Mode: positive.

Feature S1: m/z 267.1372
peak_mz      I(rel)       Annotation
107.0491     100          C7H7O+
108.0525     7
121.0647     11           C8H9O+
133.0648     33           C9H9O+
135.0806     5            C9H11O+
147.0804     18           C10H11O+
159.0804     19           C11H11O+
173.0961     7            C12H13O+
222.1125     15
267.1377     25           C18H19O2+ (precursor)
ID: Ion C18H19O2+, likely [M+H]+ of C18H18O2; structure open. (p = 0.77). It comes off at 3.2 min.
Possible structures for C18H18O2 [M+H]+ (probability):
0.08 4b,5,6,10b,11,12-hexahydrochrysene-2,8-diol, Oc1ccc2c(c1)CCC1c3ccc(O)cc3CCC21
0.05 Oc1ccc2c(c1)CCC1(C2)Cc2ccc(O)cc2C1
0.04 Oc1ccc2c(c1)CC1(CC2)Cc2ccc(O)cc2C1
0.83 something else

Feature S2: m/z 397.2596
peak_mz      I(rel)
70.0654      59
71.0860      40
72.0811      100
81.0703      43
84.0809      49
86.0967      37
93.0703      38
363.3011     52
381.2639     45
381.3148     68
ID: Fragments with one fitting formula: 93.0703 C7H9+, 86.0967 C5H12N+, 84.0809 C5H10N+, 81.0703 C6H9+, 72.0811 C4H10N+, 71.0860 C5H11+, 70.0654 C4H8N+. It comes off at 3.2 min.

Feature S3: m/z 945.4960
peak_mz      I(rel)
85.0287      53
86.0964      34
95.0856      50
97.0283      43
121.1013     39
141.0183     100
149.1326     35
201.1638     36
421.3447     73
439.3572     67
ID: Fragments with one fitting formula: 149.1326 C11H17+, 121.1013 C9H13+, 95.0856 C7H11+, 86.0964 C5H12N+, 85.0287 C4H5O2+. It comes off at 3.2 min.

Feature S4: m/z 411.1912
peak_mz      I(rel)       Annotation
145.0285     22           C9H5O2+
147.0442     37           C9H7O2+ coumaroyl acylium
177.0548     100          C10H9O3+ feruloyl acylium
178.0582     11
189.1124     10           C9H17O4+
235.1444     30           C13H19N2O2+ (piece *NCCCCNC(=O)C=Cc1ccc(O)cc1)
265.1548     20           C14H21N2O3+
277.2158     14
279.2320     8
393.2258     7
ID: [M+H]+ of C23H26N2O5, probably COc1cc(C=CC(=O)NCCCCNC(=O)C=Cc2ccc(O)cc2)ccc1O. Likely class: Cinnamic acids and derivatives. (p = 0.71). It comes off at 3.2 min.
Possible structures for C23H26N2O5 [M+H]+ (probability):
0.71 COc1cc(C=CC(=O)NCCCCNC(=O)C=Cc2ccc(O)cc2)ccc1O
0.04 Coumaroyl feruloylputrescine, COc1cc(C=CC(=O)N(CCCCN)C(=O)C=Cc2ccc(O)cc2)ccc1O
0.25 something else

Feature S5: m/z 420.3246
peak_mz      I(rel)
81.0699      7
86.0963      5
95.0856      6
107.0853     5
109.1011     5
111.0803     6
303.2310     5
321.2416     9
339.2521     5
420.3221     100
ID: Fragments with one fitting formula: 109.1011 C8H13+, 107.0853 C8H11+, 95.0856 C7H11+, 86.0963 C5H12N+, 81.0699 C6H9+. It comes off at 3.2 min.

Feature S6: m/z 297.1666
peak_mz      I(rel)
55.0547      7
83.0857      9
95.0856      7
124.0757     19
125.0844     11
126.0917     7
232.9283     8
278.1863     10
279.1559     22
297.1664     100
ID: Losses from the precursor: H2O to 279.1559. Fragments with one fitting formula: 95.0856 C7H11+, 83.0857 C6H11+, 55.0547 C4H7+. Ranked ion formulas (unconfirmed): C11H25N2O7+ 0.48. It comes off at 3.2 min.

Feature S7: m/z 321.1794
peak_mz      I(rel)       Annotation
81.0700      19           C6H9+
83.0857      27           C6H11+
108.0809     47           C7H10N+
126.0916     53           C7H12NO+
150.0915     72           C9H12NO+
168.1020     100          C9H14NO2+
178.0865     52           C10H12NO2+
196.0969     29           C10H14NO3+
275.1753     33           C16H23N2O2+
303.1702     30           C17H23N2O3+
ID: Ion C17H25N2O4+, likely [M+H]+ of C17H24N2O4; structure open. This scan alone may not settle the call. (p = 0.79). It comes off at 3.1 min.

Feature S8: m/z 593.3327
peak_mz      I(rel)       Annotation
285.1593     6            C17H21N2O2+
343.1653     42           C19H23N2O4+
344.1725     100          C19H24N2O4+•
345.1762     20
468.2489     12           C26H34N3O5+
469.2554     9            C28H37O6+
593.3333     21           C33H45N4O6+ (precursor)
ID: Ion C33H45N4O6+, likely [M+H]+ of C33H44N4O6; structure open. Likely class: Tetrapyrroles and derivatives. (p = 0.74). It comes off at 3.2 min.
Possible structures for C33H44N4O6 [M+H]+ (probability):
0.16 CCC1=C(C)C(Cc2[nH]c(C=C3N=C(CC4NC(=O)C(C)C4CC)C(C)=C3CCC(=O)O)c(CCC(=O)O)c2C)NC1=O (in silico)
0.84 something else

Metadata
Sample origin: Mus musculus
Mass spectrometer: Q Exactive
Study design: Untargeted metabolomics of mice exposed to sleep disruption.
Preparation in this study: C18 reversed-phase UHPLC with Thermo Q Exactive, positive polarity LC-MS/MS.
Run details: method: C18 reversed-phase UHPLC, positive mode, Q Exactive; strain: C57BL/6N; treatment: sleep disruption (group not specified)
Study: ONR MouseStudy
